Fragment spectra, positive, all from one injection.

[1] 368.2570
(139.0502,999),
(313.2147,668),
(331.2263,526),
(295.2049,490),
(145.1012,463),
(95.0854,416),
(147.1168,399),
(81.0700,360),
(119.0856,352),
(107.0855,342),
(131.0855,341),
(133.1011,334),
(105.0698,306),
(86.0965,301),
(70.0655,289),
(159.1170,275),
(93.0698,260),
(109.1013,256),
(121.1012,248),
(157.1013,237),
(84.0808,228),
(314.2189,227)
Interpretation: Low-mass fragments fit 159.1170 C12H15+, 157.1013 C12H13+, 147.1168 C11H15+, 145.1012 C11H13+, 139.0502 C6H7N2O2+, 133.1011 C10H13+, 131.0855 C10H11+, 119.0856 C9H11+, 109.1013 C8H13+, 107.0855 C8H11+, 105.0698 C8H9+, 95.0854 C7H11+, 93.0698 C7H9+, 86.0965 C5H12N+, 84.0808 C5H10N+, 81.0700 C6H9+, 70.0655 C4H8N+. Often a marker: 86.0965 (leucine or isoleucine immonium), 84.0808 (lysine or pipecolate immonium), 70.0655 (proline immonium); isomers are possible. Formula: undetermined. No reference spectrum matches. Elutes at 2.3 min.

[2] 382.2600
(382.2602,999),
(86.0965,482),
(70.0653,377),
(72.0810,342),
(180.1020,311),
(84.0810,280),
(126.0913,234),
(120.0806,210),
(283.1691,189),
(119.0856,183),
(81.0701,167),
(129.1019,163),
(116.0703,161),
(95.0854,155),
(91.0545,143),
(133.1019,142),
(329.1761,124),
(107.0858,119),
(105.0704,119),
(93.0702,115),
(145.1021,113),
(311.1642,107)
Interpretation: Formula candidates: C21H36NO5+ 0.89. If right, neutral C21H35NO5, [M+H]+. Under C21H36NO5+: fragments: 283.1691 C19H23O2+, 180.1020 C10H14NO2+, 145.1021 C11H13+, 133.1019 C10H13+, 126.0913 C7H12NO+, 120.0806 C8H10N+, 119.0856 C9H11+, 116.0703 C5H10NO2+, 107.0858 C8H11+, 105.0704 C8H9+, 95.0854 C7H11+, 93.0702 C7H9+, 91.0545 C7H7+, 86.0965 C5H12N+, 84.0810 C5H10N+, 81.0701 C6H9+, 72.0810 C4H10N+, 70.0653 C4H8N+. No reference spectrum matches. Elutes at 2.3 min.

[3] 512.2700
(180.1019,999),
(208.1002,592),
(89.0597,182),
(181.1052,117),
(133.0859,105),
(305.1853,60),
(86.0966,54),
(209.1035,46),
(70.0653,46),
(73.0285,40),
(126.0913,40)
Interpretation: Low-mass fragments fit 89.0597 C4H9O2+, 86.0966 C5H12N+. Often a marker: 89.0597 (polyethylene glycol unit); isomers are possible. Formula: undetermined. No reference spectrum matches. Elutes at 3.0 min.

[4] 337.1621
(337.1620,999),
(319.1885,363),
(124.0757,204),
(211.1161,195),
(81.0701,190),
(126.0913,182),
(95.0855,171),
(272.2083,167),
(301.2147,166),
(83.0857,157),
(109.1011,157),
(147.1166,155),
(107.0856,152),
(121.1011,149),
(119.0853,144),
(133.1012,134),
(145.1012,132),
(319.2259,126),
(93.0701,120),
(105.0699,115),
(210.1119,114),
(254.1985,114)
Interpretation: C16H26NaO6+; most likely C16H26O6 as [M+Na]+. No structure assigned. Elutes at 3.0 min.
Annotated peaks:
m/z 81.0701 C6H9+
m/z 83.0857 C6H11+
m/z 93.0701 C7H9+
m/z 95.0855 C7H11+
m/z 105.0699 C8H9+
m/z 107.0856 C8H11+
m/z 109.1011 C8H13+
m/z 119.0853 C9H11+
m/z 133.1012 C10H13+
m/z 145.1012 C11H13+
m/z 147.1166 C11H15+
m/z 337.1620 C16H26NaO6+ precursor

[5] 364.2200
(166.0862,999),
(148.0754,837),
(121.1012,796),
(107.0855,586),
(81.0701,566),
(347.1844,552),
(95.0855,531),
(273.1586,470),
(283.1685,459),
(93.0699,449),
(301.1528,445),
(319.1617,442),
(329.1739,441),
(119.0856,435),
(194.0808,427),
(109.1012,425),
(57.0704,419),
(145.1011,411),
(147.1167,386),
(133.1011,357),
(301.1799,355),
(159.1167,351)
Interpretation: Neutral losses: C2H7N to 319.1617. Low-mass fragments fit 159.1167 C12H15+, 147.1167 C11H15+, 145.1011 C11H13+, 133.1011 C10H13+, 119.0856 C9H11+, 109.1012 C8H13+, 107.0855 C8H11+, 95.0855 C7H11+, 93.0699 C7H9+, 81.0701 C6H9+, 57.0704 C4H9+. Formula: undetermined. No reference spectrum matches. Elutes at 3.0 min.

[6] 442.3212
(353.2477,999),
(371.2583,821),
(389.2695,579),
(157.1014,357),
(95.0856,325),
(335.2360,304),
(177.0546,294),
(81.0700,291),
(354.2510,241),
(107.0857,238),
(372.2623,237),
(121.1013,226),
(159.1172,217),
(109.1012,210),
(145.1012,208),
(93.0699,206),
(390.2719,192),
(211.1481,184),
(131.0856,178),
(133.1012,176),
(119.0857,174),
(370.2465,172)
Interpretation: Low-mass fragments fit 159.1172 C12H15+, 157.1014 C12H13+, 145.1012 C11H13+, 133.1012 C10H13+, 131.0856 C10H11+, 119.0857 C9H11+, 109.1012 C8H13+, 107.0857 C8H11+, 95.0856 C7H11+, 93.0699 C7H9+, 81.0700 C6H9+. Formula: undetermined. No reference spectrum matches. Elutes at 3.2 min.

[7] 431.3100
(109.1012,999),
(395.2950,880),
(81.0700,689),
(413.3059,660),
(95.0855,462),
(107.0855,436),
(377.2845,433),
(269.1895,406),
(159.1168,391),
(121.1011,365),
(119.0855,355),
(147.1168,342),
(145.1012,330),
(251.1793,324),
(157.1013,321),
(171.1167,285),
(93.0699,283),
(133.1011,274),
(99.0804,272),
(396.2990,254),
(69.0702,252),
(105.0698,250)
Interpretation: Low-mass fragments fit 171.1167 C13H15+, 159.1168 C12H15+, 157.1013 C12H13+, 147.1168 C11H15+, 145.1012 C11H13+, 133.1011 C10H13+, 119.0855 C9H11+, 109.1012 C8H13+, 107.0855 C8H11+, 105.0698 C8H9+, 95.0855 C7H11+, 93.0699 C7H9+, 81.0700 C6H9+, 69.0702 C5H9+. Formula: undetermined. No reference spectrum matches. Elutes at 3.3 min.

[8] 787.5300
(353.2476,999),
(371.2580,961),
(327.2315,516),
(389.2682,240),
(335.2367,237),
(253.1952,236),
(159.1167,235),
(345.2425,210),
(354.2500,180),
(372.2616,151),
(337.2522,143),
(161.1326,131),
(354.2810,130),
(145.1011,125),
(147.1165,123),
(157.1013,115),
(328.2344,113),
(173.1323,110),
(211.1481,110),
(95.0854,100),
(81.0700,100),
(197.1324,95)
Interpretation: Low-mass fragments fit 173.1323 C13H17+, 161.1326 C12H17+, 159.1167 C12H15+, 157.1013 C12H13+, 147.1165 C11H15+, 145.1011 C11H13+, 95.0854 C7H11+, 81.0700 C6H9+. Formula: undetermined. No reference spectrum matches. Elutes at 3.5 min.

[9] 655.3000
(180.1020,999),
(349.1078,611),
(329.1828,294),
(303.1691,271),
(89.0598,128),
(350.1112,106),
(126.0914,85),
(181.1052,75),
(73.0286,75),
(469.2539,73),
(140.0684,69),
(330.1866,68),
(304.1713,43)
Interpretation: Low-mass fragments fit 89.0598 C4H9O2+, 73.0286 C3H5O2+. Formula: undetermined. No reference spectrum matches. Elutes at 3.6 min.

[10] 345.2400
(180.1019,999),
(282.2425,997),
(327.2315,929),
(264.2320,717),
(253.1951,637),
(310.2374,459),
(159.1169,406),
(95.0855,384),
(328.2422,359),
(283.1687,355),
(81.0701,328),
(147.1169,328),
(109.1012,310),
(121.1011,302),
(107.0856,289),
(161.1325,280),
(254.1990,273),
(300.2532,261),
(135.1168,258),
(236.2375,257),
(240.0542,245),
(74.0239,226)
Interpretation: Low-mass fragments fit 161.1325 C12H17+, 147.1169 C11H15+, 135.1168 C10H15+, 109.1012 C8H13+, 107.0856 C8H11+, 95.0855 C7H11+, 81.0701 C6H9+, 74.0239 C2H4NO2+. Formula: undetermined. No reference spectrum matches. Elutes at 3.8 min.

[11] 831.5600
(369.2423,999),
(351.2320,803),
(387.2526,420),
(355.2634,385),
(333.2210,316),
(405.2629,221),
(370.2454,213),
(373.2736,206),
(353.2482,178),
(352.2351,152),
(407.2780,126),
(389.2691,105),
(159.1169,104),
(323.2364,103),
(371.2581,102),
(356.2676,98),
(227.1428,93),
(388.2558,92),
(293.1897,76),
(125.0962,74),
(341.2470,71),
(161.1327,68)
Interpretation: Tentative composition C48H79O11+. Elutes at 3.9 min.
Annotated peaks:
m/z 125.0962 C8H13O+
m/z 159.1169 C12H15+
m/z 161.1327 C12H17+
m/z 227.1428 C16H19O+
m/z 293.1897 C21H25O+
m/z 323.2364 C23H31O+
m/z 333.2210 C24H29O+
m/z 341.2470 C23H33O2+
m/z 351.2320 C24H31O2+
m/z 353.2482 C24H33O2+
m/z 355.2634 C24H35O2+
m/z 369.2423 C24H33O3+
m/z 371.2581 C24H35O3+
m/z 373.2736 C24H37O3+
m/z 387.2526 C24H35O4+
m/z 389.2691 C24H37O4+
m/z 405.2629 C24H37O5+
m/z 407.2780 C24H39O5+

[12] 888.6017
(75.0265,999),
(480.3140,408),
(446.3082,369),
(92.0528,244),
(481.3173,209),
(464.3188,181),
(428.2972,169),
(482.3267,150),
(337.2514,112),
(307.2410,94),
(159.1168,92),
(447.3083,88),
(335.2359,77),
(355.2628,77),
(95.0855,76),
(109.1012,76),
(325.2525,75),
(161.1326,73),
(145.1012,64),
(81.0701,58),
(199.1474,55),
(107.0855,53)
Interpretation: Low-mass fragments fit 161.1326 C12H17+, 159.1168 C12H15+, 145.1012 C11H13+, 109.1012 C8H13+, 107.0855 C8H11+, 95.0855 C7H11+, 81.0701 C6H9+. Formula: undetermined. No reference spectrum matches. Elutes at 4.1 min.

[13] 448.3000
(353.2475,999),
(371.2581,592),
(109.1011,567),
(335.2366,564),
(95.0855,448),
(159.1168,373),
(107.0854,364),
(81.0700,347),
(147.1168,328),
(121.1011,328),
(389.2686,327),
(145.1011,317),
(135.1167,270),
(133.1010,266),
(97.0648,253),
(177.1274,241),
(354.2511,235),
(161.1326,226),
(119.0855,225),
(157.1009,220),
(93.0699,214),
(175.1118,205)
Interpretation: Low-mass fragments fit 161.1326 C12H17+, 159.1168 C12H15+, 157.1009 C12H13+, 147.1168 C11H15+, 145.1011 C11H13+, 135.1167 C10H15+, 133.1010 C10H13+, 119.0855 C9H11+, 109.1011 C8H13+, 107.0854 C8H11+, 95.0855 C7H11+, 93.0699 C7H9+, 81.0700 C6H9+. Formula: undetermined. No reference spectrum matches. Elutes at 4.2 min.

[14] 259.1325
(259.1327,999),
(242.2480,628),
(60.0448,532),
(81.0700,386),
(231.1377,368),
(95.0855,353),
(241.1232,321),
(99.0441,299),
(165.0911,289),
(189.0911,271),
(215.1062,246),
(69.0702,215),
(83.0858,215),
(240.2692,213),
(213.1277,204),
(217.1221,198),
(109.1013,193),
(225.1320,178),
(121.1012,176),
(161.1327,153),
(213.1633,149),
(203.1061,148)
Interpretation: Tentative composition C16H19O3+. Another ion of the same compound would help confirm this. Elutes at 4.4 min.
Annotated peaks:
m/z 69.0702 C5H9+
m/z 81.0700 C6H9+
m/z 83.0858 C6H11+
m/z 95.0855 C7H11+
m/z 99.0441 C5H7O2+
m/z 109.1013 C8H13+
m/z 161.1327 C12H17+
m/z 165.0911 C10H13O2+
m/z 189.0911 C12H13O2+
m/z 203.1061 C13H15O2+
m/z 213.1277 C15H17O+
m/z 215.1062 C14H15O2+
m/z 217.1221 C14H17O2+
m/z 231.1377 C15H19O2+
m/z 241.1232 C16H17O2+
m/z 259.1327 C16H19O3+ precursor

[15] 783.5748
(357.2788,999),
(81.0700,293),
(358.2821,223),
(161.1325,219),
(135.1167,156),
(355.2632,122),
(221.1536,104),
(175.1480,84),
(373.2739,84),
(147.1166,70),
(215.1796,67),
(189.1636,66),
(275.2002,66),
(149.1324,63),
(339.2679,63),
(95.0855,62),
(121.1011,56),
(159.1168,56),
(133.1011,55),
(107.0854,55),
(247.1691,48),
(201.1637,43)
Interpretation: Tentative composition C48H79O8+. Elutes at 4.5 min.
Annotated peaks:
m/z 81.0700 C6H9+
m/z 95.0855 C7H11+
m/z 107.0854 C8H11+
m/z 133.1011 C10H13+
m/z 135.1167 C10H15+
m/z 147.1166 C11H15+
m/z 149.1324 C11H17+
m/z 159.1168 C12H15+
m/z 161.1325 C12H17+
m/z 175.1480 C13H19+
m/z 189.1636 C14H21+
m/z 201.1637 C15H21+
m/z 215.1796 C16H23+
m/z 221.1536 C14H21O2+
m/z 247.1691 C16H23O2+
m/z 275.2002 C18H27O2+
m/z 339.2679 C24H35O+
m/z 355.2632 C24H35O2+
m/z 357.2788 C24H37O2+
m/z 373.2739 C24H37O3+
Ranked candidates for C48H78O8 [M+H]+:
CC(CCC(=O)O)C1CCC2C3C(O)CC4CC(OC(=O)CCC(C)C5CCC6C7C(O)CC8CC(O)CCC8(C)C7CC(O)C56C)CCC4(C)C3CCC12C: 8%
CC(CCC(=O)OC1CCC2(C)C(C1)CC(O)C1C2CC(O)C2(C)C(C(C)CCC(=O)O)CCC12)C1CCC2C3CCC4CC(O)CCC4(C)C3CC(O)C12C: 3%
other: 89%

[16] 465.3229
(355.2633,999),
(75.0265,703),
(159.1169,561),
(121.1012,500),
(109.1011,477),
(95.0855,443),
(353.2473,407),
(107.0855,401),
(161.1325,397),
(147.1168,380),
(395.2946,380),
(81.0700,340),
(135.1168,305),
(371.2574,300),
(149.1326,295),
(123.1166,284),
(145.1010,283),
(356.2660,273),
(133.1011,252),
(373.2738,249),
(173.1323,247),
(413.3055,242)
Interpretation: C27H45O6+; most likely C27H44O6 as [M+H]+. No structure assigned. Likely class: Steroids and steroid derivatives. Elutes at 4.5 min.
Annotated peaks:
m/z 81.0700 C6H9+
m/z 95.0855 C7H11+
m/z 107.0855 C8H11+
m/z 109.1011 C8H13+
m/z 123.1166 C9H15+
m/z 133.1011 C10H13+
m/z 135.1168 C10H15+
m/z 145.1010 C11H13+
m/z 147.1168 C11H15+
m/z 149.1326 C11H17+
m/z 159.1169 C12H15+
m/z 161.1325 C12H17+
m/z 173.1323 C13H17+
m/z 353.2473 C24H33O2+
m/z 355.2633 C24H35O2+
m/z 371.2574 C24H35O3+
m/z 373.2738 C24H37O3+

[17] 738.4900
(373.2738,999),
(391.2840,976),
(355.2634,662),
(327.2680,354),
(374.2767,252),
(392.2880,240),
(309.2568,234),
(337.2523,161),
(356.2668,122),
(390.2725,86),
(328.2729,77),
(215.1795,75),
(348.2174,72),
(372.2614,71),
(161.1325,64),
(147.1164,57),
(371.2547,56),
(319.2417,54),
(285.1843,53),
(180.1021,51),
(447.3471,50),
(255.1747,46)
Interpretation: Low-mass fragments fit 161.1325 C12H17+, 147.1164 C11H15+. Formula: undetermined. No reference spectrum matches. Elutes at 4.6 min.

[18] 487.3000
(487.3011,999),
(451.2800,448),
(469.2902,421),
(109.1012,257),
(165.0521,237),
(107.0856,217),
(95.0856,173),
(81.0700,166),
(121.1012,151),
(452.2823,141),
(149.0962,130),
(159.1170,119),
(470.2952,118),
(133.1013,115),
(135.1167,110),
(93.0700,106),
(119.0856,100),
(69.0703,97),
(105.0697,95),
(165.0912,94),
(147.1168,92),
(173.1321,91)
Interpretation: Neutral losses: H2O to 469.2902, 2 H2O to 451.2800. Low-mass fragments fit 173.1321 C13H17+, 159.1170 C12H15+, 147.1168 C11H15+, 135.1167 C10H15+, 133.1013 C10H13+, 119.0856 C9H11+, 109.1012 C8H13+, 107.0856 C8H11+, 105.0697 C8H9+, 95.0856 C7H11+, 93.0700 C7H9+, 81.0700 C6H9+, 69.0703 C5H9+. Formula: undetermined. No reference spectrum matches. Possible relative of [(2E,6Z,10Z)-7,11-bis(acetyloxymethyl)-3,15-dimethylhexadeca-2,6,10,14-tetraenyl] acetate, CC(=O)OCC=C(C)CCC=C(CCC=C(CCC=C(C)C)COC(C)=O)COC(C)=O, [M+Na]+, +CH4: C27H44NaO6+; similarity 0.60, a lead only. Elutes at 4.6 min.

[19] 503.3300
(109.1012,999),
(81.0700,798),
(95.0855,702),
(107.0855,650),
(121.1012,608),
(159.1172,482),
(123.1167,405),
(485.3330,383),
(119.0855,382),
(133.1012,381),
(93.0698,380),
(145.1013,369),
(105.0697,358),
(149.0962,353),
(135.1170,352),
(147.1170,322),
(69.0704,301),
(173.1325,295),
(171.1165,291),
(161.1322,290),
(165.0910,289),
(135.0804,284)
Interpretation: Low-mass fragments fit 173.1325 C13H17+, 171.1165 C13H15+, 161.1322 C12H17+, 159.1172 C12H15+, 147.1170 C11H15+, 145.1013 C11H13+, 135.1170 C10H15+, 133.1012 C10H13+, 123.1167 C9H15+, 119.0855 C9H11+, 109.1012 C8H13+, 107.0855 C8H11+, 105.0697 C8H9+, 95.0855 C7H11+, 93.0698 C7H9+, 81.0700 C6H9+, 69.0704 C5H9+. Formula candidates: C29H47N2O3S+ 0.17; C37H43O+ 0.12. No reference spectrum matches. Elutes at 4.6 min.

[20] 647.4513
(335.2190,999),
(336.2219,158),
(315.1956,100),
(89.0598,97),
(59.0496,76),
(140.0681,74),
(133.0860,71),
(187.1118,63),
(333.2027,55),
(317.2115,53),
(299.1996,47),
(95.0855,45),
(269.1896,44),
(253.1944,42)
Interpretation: Low-mass fragments fit 89.0598 C4H9O2+, 59.0496 C3H7O+. Formula: undetermined. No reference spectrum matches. Elutes at 5.1 min.

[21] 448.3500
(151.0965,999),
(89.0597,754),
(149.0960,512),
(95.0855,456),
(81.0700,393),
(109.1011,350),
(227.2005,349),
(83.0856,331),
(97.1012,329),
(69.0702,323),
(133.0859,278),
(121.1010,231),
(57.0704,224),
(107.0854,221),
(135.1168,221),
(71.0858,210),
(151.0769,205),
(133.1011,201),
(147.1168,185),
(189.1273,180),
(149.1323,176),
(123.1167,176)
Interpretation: Low-mass fragments fit 149.1323 C11H17+, 147.1168 C11H15+, 135.1168 C10H15+, 133.1011 C10H13+, 123.1167 C9H15+, 109.1011 C8H13+, 107.0854 C8H11+, 97.1012 C7H13+, 95.0855 C7H11+, 89.0597 C4H9O2+, 83.0856 C6H11+, 81.0700 C6H9+, 71.0858 C5H11+, 69.0702 C5H9+, 57.0704 C4H9+. Often a marker: 89.0597 (polyethylene glycol unit); isomers are possible. Formula: undetermined. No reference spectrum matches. Elutes at 5.3 min.

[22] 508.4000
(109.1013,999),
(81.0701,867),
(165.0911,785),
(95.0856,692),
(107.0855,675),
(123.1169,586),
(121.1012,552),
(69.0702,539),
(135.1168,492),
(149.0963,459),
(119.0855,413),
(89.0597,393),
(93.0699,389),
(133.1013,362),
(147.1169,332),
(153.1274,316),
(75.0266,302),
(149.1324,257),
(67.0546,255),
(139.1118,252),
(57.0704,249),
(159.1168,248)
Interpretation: C30H54NO5+; most likely C30H50O5 as [M+NH4]+. No structure assigned. Elutes at 5.3 min.
Annotated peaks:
m/z 57.0704 C4H9+
m/z 67.0546 C5H7+
m/z 69.0702 C5H9+
m/z 81.0701 C6H9+
m/z 93.0699 C7H9+
m/z 95.0856 C7H11+
m/z 107.0855 C8H11+
m/z 109.1013 C8H13+
m/z 119.0855 C9H11+
m/z 123.1169 C9H15+
m/z 133.1013 C10H13+
m/z 135.1168 C10H15+
m/z 139.1118 C9H15O+
m/z 147.1169 C11H15+
m/z 149.0963 C10H13O+
m/z 149.1324 C11H17+
m/z 153.1274 C10H17O+
m/z 159.1168 C12H15+
m/z 165.0911 C10H13O2+
Ranked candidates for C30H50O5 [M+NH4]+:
C=C(C)C1CCC2(C)C(CCC3C(C4(C)CCC(O)(C(C)(C)O)O4)CCC32C)C1(C)CCC(=O)O: 11%
C=C(C)C(CCC(C)(O)C1CCC2(C)C1CCC1C(C)(CCC(=O)O)C(C(=C)C)CCC12C)OO: 8%
other: 81%

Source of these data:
Source: Rattus norvegicus
Acquired on: Q Exactive
Material: feces
Dataset: ONR RatStudy
